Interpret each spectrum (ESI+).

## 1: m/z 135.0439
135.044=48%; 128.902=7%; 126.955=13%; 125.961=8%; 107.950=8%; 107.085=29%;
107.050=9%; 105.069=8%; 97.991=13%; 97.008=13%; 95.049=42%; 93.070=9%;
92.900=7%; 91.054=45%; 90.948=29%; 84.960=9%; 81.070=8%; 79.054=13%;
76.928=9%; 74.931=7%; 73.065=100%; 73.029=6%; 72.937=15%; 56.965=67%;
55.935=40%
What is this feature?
Tentative composition C8H7O2+. A better scan would help confirm this. Much of the strong signal is not assigned to this ion. Retention 0.8 min.

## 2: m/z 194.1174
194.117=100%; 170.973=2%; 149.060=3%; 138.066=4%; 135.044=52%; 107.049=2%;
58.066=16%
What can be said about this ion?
Tentatively (4-carboxyphenyl)methyl-trimethylazanium, C[N+](C)(C)Cc1ccc(C(=O)O)cc1 or a related isomer (C11H16NO2, [M]+). Retention 1.1 min.
Candidates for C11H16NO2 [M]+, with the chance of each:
(4-carboxyphenyl)methyl-trimethylazanium, C[N+](C)(C)Cc1ccc(C(=O)O)cc1 (0.34)
(3-carboxyphenyl)methyl-trimethylazanium, C[N+](C)(C)Cc1cccc(C(=O)O)c1 (0.06)
other (0.60)
Peak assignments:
58.066 C3H8N+
107.049 C7H7O+ loss of C4H9NO
135.044 C8H7O2+ loss of C3H9N
149.060 C9H9O2+ loss of C2H7N
194.117 C11H16NO2+ precursor

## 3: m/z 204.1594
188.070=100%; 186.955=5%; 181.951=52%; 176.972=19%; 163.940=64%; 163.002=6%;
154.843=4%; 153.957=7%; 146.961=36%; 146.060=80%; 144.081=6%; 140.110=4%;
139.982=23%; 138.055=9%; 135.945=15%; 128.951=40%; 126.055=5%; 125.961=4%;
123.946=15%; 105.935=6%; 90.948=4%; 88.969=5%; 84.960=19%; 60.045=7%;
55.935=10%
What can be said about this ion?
Low-mass fragments fit 60.045 C2H6NO+. Formula: undetermined. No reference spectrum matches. Retention 0.9 min.

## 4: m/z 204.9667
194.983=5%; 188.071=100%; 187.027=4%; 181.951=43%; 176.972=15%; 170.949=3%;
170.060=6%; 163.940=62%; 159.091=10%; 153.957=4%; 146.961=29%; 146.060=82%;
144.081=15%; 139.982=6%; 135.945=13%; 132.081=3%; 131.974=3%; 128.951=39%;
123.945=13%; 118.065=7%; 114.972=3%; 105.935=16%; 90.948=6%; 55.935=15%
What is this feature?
Reads as inorganic or metal-containing ion. Retention 0.8 min.

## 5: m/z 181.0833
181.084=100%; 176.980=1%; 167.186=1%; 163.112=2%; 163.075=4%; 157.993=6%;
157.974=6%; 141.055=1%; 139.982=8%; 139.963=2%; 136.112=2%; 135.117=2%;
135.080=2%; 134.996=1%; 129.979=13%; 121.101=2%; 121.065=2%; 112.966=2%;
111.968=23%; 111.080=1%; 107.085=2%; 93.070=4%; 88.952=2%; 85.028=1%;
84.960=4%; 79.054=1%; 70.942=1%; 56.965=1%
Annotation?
Composition C8H14NaO3+; not identified further. This ion alone may not settle the call. Retention 0.9 min.

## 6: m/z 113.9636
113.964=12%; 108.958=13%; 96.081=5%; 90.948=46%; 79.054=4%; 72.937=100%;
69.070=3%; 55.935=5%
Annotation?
Probably not a sample metabolite as such: iron adduct ion, FeC2H4NO+. Retention 1.1 min.

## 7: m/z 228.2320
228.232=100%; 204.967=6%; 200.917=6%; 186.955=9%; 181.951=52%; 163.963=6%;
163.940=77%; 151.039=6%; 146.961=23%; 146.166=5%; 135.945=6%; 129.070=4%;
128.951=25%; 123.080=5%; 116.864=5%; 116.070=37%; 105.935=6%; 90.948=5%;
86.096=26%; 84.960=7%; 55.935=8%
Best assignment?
C14H30NO+; most likely C14H30NO as [M]+. No structure assigned. Much of the strong signal is not assigned to this ion. Retention 1.0 min.

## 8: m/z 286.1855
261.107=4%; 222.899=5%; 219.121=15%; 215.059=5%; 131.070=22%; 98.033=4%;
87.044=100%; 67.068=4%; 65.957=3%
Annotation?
Tentative composition C11H28NO7+. Retention 1.1 min.
Candidates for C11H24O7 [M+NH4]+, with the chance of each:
COC(O)COCCOCCOCCOCCO (0.15)
other (0.85)
Peak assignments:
87.044 C4H7O2+
131.070 C6H11O3+
219.121 C10H19O5+ loss of CH9NO2

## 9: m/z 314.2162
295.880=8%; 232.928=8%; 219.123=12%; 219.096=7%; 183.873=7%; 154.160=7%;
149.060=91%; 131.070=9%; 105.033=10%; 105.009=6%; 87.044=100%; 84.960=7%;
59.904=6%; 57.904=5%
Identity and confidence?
Low-mass fragments fit 154.160 C10H20N+, 87.044 C4H7O2+. Formula: undetermined. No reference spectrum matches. Retention 1.0 min.

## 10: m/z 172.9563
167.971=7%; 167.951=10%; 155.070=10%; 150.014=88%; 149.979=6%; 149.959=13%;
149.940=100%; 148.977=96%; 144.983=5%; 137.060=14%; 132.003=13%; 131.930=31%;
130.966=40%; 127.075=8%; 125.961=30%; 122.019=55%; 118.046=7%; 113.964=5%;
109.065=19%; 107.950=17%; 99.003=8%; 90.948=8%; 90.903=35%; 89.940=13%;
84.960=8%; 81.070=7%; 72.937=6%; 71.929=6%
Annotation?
Reads as inorganic or metal-containing ion. Retention 0.8 min.

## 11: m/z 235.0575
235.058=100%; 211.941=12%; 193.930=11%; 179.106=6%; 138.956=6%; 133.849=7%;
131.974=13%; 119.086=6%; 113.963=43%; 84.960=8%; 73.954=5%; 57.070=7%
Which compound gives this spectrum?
Tentative composition C10H12NaO5+. A better scan would help confirm this. Retention 0.8 min.

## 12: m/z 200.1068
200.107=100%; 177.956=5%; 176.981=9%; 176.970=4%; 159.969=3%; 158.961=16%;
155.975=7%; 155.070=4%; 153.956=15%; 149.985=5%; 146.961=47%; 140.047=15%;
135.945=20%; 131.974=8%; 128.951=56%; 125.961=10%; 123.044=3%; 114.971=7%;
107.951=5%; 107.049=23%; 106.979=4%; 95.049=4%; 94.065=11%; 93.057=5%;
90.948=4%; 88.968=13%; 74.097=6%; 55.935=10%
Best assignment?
Reads as inorganic or metal-containing ion. Retention 1.0 min.

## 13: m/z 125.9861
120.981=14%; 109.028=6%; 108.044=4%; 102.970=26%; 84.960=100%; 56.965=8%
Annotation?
Probably not a sample metabolite as such: calcium adduct ion, CaC3H4NO2+. Retention 1.1 min.

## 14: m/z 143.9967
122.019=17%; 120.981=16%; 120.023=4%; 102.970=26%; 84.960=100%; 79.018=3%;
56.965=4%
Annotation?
Reads as inorganic or metal-containing ion. Retention 1.0 min.

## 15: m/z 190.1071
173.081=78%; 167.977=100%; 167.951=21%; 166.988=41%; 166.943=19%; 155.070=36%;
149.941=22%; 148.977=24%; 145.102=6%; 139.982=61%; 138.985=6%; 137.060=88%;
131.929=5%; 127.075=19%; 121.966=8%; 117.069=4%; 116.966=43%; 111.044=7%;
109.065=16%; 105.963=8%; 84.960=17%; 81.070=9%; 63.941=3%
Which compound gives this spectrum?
C8H16NO4+; most likely C8H12O4 as [M+NH4]+. No structure assigned. Much of the strong signal is not assigned to this ion. Retention 1.1 min.

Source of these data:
Source: Homo sapiens
Instrument: Q Exactive
Preparation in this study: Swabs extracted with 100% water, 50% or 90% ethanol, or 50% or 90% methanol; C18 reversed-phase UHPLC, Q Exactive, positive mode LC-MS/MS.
Material: feces
Method: C18 RP-UHPLC Q Exactive positive
Dilution factor: DF10
Dose: 1 mg feces
Study: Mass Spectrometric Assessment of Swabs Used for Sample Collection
